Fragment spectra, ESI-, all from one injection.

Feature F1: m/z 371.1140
mid: 75.0081 [C2H3O3-] 85.0283 [C4H5O2-] 101.0233 [C4H5O3-] 162.0318 [C9H6O3-•] 284.9737 327.1242 339.0884
high: 71.0126 [C3H3O2-] 89.0232 [C3H5O3-] 113.0235 [C5H5O3-] 177.0548 [C10H9O3-]
top: 59.0127 [C2H3O2-] 121.0285 [C7H5O2-] 249.0615
Call: Best ion formula, uncertain: C20H19O7-. This ion alone may not settle the call. (p = 0.90) The spectrum may be mixed. tR 338 s. CE 40.

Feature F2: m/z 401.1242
mid: 73.0284 [C3H5O2-] 83.0129 [C4H3O2-] 113.0234 [C5H5O3-] 119.0340 [C4H7O4-] 177.1284 221.1194 239.1295 357.1024 401.1256 [C21H21O8- (precursor)]
high: 71.0127 [C3H3O2-] 85.0284 [C4H5O2-] 89.0233 [C3H5O3-] 101.0233 [C4H5O3-]
top: 59.0127 [C2H3O2-]
Call: Best ion formula, uncertain: C21H21O8-. (p = 0.52) The spectrum may be mixed. tR 338 s. CE 40.

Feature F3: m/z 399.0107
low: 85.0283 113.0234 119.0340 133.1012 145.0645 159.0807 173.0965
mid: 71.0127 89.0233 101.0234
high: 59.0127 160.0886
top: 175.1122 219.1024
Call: No formula scored well. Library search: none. The spectrum may be mixed. tR 338 s. CE 40.

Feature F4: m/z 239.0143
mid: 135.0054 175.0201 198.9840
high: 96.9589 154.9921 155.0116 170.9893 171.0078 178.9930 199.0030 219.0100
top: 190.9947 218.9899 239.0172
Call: No formula scored well. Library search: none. The spectrum may be mixed. tR 338 s. CE 40.

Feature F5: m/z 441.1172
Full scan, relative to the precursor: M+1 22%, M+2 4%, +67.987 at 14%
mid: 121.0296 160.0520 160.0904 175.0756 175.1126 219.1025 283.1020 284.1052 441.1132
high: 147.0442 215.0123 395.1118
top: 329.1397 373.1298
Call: Composition C21H20F3O7-; not identified further. This ion alone may not settle the call. tR 338 s. CE 40.

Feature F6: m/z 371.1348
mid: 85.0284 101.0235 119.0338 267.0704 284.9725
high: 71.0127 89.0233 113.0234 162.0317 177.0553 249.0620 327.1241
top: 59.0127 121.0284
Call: No formula scored well. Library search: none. The spectrum may be mixed. tR 338 s. CE 40.

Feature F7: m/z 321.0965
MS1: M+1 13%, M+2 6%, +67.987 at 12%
low: 149.0963 [C10H13O-] 176.9967
mid: 128.9955 134.0364 [C8H6O2-•] 147.0807 [C10H11O-] 160.0158 165.0915 [C10H13O2-] 175.0394 [C10H7O3-] 191.1071 [C12H15O2-] 193.0495 [C10H9O4-] 197.0026 209.1179
high: 321.0984
top: 253.1082
Call: Ion C14H18NaO7-, likely [M-H+HCOONa]- of C13H18O5; structure open. This ion alone may not settle the call. (p = 0.90). tR 339 s. CE 40.

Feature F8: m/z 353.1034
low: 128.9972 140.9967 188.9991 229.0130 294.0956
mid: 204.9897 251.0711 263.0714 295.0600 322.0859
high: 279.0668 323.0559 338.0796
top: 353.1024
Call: Composition C20H17O6-; not identified further. The spectrum may be mixed. tR 339 s. CE 40.

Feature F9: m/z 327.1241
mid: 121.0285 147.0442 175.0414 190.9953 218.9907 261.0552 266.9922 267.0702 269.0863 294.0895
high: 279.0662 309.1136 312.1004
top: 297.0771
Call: Candidate ion formulas, none certain: C13H25Cl2N2O3-, score 0.28. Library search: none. The spectrum may be mixed. tR 339 s. CE 40.

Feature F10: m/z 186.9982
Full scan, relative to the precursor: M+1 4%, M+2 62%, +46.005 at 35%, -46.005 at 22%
low: 68.9946 [CF3-] 99.0040 [C5HF2- loss of CF4] 119.0106 120.9895 125.0963 126.9993 138.9994 147.0054 158.9868
mid: 92.9947 [C3F3- loss of C3HF3]
top: 116.9947 [C5F3- loss of CHF3] 166.9920 [C6F5- loss of HF] 186.9986 [C6HF6- (precursor)]
Call: Best ion formula, uncertain: C6HF6-. (p = 0.80). tR 340 s. CE 40.

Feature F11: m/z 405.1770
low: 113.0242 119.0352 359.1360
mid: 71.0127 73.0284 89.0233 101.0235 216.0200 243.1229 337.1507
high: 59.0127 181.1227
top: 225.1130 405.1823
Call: Neutral losses: C6H12O6 to 225.1130. No formula scored well. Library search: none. The spectrum may be mixed. tR 340 s. CE 40.

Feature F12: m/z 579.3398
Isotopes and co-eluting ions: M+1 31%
low: 89.0236 [C3H5O3-] 99.0445 [C5H7O2-] 161.0460 307.1441 533.2327
mid: 71.0131 [C3H3O2-] 73.0288 [C3H5O2-] 85.0288 [C4H5O2-] 101.0231 [C4H5O3-] 113.0243 [C5H5O3-] 301.0055 537.3265 [C26H49O11- loss of C2H2O]
top: 59.0127 [C2H3O2-] 519.3179
Call: Composition C28H51O12-; not identified further. Likely class: Fatty Acyls. (p = 0.99). tR 340 s. CE 40.

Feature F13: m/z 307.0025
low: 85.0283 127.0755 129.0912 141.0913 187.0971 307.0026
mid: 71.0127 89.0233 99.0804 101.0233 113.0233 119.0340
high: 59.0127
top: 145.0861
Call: No formula scored well. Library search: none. The spectrum may be mixed. tR 340 s. CE 40.

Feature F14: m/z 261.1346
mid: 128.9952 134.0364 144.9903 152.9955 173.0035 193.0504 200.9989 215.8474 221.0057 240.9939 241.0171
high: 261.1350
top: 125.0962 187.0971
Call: Candidate ion formulas, none certain: C12H21O6-, score 0.56. If C12H21O6-: fragments: 187.0971 C9H15O4-, 125.0962 C8H13O-. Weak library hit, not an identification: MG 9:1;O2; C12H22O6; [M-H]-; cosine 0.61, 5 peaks. The spectrum may be mixed. tR 340 s. CE 40.

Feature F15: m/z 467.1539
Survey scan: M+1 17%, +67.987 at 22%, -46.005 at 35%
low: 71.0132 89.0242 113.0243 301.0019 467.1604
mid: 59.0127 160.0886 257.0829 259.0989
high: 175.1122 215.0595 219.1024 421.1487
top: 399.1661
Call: No formula scored well. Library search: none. tR 341 s. CE 40.

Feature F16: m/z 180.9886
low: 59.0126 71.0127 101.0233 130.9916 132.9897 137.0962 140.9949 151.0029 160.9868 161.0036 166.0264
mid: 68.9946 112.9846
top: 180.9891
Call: Best ion formula, uncertain: C4F7-. This ion alone may not settle the call. The spectrum may be mixed. tR 341 s. CE 40.

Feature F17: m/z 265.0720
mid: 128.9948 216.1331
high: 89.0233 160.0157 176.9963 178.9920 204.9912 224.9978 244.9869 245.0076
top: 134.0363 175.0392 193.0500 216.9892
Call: Ion C13H13O6-, likely [M-H]- of C13H14O6; structure open. The spectrum may be mixed. tR 341 s. CE 40.

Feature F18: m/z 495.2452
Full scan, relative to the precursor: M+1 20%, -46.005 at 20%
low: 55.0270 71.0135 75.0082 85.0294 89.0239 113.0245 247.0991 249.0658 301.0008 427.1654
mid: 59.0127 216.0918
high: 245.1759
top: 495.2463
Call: No formula scored well. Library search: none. tR 341 s. CE 40.

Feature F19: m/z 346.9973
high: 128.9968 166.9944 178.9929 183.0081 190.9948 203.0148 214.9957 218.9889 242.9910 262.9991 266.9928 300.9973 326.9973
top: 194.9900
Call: No formula scored well. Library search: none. The spectrum may be mixed. tR 341 s. CE 40.

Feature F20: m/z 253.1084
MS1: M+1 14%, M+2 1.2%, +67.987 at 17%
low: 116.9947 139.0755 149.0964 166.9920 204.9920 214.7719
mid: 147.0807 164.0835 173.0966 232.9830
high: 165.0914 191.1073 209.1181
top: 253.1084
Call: No formula scored well. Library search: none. tR 341 s. CE 40.

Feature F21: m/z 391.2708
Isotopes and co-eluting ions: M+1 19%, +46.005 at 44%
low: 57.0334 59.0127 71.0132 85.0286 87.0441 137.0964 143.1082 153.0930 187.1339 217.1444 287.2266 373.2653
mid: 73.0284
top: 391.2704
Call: Candidate ion formulas, none certain: C21H35N4O3-, score 0.08. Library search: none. tR 341 s. CE 40.

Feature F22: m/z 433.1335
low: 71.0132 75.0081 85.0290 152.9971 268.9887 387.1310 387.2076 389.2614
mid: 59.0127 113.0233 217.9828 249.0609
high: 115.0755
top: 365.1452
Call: Best ion formula, uncertain: C16H26NaO12-. This ion alone may not settle the call. The spectrum may be mixed. tR 342 s. CE 40.

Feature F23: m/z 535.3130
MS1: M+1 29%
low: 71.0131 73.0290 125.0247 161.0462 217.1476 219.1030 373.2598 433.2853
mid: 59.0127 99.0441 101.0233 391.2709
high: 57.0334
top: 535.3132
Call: No formula scored well. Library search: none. tR 342 s. CE 40.

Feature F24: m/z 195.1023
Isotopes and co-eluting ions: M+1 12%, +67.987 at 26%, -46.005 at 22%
low: 116.9948 126.9992 127.0756 [C7H11O2- loss of C4H4O] 128.9948 147.0053 149.0963 [C10H13O- loss of CH2O2] 154.9927
mid: 130.9916 166.9920 174.9997
high: 95.0491 [C6H7O-] 135.0806 [C9H11O- loss of C2H4O2]
top: 151.1121 [C10H15O- loss of CO2] 195.1022 [C11H15O3- (precursor)]
Call: Best ion formula, uncertain: C11H15O3-. (p = 0.61). tR 342 s. CE 40.

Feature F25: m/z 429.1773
low: 300.9997 387.2084
mid: 101.0235 [C4H5O3-] 113.0238 [C5H5O3-] 119.0351 161.1343 179.0578 217.9998
high: 71.0129 [C3H3O2-] 89.0232 [C3H5O3-] 205.1232 217.9743 249.1130
top: 59.0127 [C2H3O2-]
Call: Best ion formula, uncertain: C20H29O10-. A better scan would help confirm this. (p = 0.80) The spectrum may be mixed. tR 342 s. CE 40.

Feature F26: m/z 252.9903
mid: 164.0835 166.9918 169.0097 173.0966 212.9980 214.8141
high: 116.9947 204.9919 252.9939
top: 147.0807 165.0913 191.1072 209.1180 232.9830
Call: Neutral losses: HF to 232.9830. No formula scored well. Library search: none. The spectrum may be mixed. tR 342 s. CE 40.

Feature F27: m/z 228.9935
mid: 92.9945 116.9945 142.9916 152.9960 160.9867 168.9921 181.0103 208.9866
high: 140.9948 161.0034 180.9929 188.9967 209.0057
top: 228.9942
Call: No formula scored well. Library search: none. The spectrum may be mixed. tR 342 s. CE 40.

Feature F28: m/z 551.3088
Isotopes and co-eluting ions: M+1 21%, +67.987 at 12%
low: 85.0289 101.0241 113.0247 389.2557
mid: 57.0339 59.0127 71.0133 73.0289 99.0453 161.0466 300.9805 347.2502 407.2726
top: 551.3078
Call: No formula scored well. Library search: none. tR 343 s. CE 40.

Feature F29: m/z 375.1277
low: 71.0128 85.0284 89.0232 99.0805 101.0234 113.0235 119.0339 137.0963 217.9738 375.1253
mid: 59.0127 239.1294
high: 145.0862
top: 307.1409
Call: Best ion formula, uncertain: C14H24NaO10-. This ion alone may not settle the call. The spectrum may be mixed. tR 343 s. CE 40.

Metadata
Organism or sample type: Triticum aestivum
MS platform: Thermo Q Exactive HF-X Orbitrap
Extract: 80% methanol
Method: negative polarity, C18
Material: grain
Strain: Zhengmai 7698
Sample metadata: sample source: wheat grains; cultivar: ZM7698
Data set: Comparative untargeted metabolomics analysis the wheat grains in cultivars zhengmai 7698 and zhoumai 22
